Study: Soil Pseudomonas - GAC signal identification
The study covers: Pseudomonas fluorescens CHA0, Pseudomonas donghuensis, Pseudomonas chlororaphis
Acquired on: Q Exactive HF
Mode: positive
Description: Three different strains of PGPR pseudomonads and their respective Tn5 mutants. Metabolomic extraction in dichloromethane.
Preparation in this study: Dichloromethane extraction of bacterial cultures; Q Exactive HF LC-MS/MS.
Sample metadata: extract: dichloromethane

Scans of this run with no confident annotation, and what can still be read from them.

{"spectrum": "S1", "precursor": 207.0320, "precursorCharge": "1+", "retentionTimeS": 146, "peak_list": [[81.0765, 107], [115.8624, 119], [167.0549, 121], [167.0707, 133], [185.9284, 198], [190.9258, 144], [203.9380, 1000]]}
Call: Reads as inorganic or metal-containing ion. Estimated probability 0.80.

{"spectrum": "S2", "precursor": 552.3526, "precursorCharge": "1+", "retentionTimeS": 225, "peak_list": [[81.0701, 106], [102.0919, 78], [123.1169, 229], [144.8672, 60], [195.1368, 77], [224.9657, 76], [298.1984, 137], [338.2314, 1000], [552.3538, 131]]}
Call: Low-mass fragments fit 123.1169 C9H15+, 102.0919 C5H12NO+, 81.0701 C6H9+.

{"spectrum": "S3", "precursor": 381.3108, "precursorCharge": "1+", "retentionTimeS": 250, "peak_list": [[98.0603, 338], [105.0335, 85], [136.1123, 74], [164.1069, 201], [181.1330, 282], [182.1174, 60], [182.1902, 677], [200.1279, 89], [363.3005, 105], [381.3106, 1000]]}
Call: C22H41N2O3+; most likely C22H40N2O3 as [M+H]+. No structure assigned. Estimated probability 0.87.
Peaks:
- m/z 98.0603 C5H8NO+
- m/z 105.0335 C7H5O+
- m/z 136.1123 C9H14N+
- m/z 164.1069 C10H14NO+
- m/z 181.1330 C10H17N2O+
- m/z 182.1174 C10H16NO2+
- m/z 182.1902 C12H24N+
- m/z 200.1279 C10H18NO3+
- m/z 363.3005 C22H39N2O2+
- m/z 381.3106 C22H41N2O3+ (precursor)
Candidates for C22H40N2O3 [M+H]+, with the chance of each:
- 0.29 CC1(C)CC2(CC(C)(C)N1O)OC1(CCCCCCCCCCC1)NC2=O
- 0.04 CC1(C)CC2(CC(C)(CO)N1)OC1(CCCCCCCCCCC1)NC2=O (in silico)
- 0.67 none of these

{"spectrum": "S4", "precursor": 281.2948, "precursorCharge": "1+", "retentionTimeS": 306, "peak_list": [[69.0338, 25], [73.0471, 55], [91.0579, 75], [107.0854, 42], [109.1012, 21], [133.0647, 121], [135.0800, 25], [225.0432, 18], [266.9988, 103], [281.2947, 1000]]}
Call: Ion formula probably C18H37N2+. Another ion of the same compound would help confirm this.

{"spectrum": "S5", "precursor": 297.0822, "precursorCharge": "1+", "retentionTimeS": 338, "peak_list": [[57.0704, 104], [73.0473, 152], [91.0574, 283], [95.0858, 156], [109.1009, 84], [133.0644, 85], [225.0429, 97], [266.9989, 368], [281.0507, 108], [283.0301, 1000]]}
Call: Low-mass fragments fit 95.0858 C7H11+.

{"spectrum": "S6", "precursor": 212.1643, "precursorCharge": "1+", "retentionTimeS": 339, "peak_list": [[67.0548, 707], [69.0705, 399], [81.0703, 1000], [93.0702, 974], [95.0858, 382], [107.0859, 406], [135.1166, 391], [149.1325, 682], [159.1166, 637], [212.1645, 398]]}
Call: C12H22NO2+; most likely C12H21NO2 as [M+H]+. No structure assigned. Estimated probability 0.78.
Peaks:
- m/z 67.0548 C5H7+
- m/z 69.0705 C5H9+
- m/z 81.0703 C6H9+
- m/z 93.0702 C7H9+
- m/z 95.0858 C7H11+
- m/z 107.0859 C8H11+
- m/z 135.1166 C10H15+
- m/z 149.1325 C11H17+
- m/z 159.1166 C12H15+
- m/z 212.1645 C12H22NO2+ (precursor)

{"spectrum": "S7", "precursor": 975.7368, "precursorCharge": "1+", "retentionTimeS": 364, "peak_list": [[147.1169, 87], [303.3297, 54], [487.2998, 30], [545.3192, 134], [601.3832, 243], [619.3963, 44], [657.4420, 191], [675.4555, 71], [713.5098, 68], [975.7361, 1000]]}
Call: Low-mass fragments fit 147.1169 C11H15+.

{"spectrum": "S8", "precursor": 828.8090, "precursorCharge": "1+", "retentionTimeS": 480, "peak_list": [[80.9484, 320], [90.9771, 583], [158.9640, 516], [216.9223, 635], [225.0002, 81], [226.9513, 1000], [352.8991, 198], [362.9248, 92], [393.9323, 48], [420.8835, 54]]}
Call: Likely salt cluster ion: C11H11O22ClNa13+. Estimated probability 0.81.
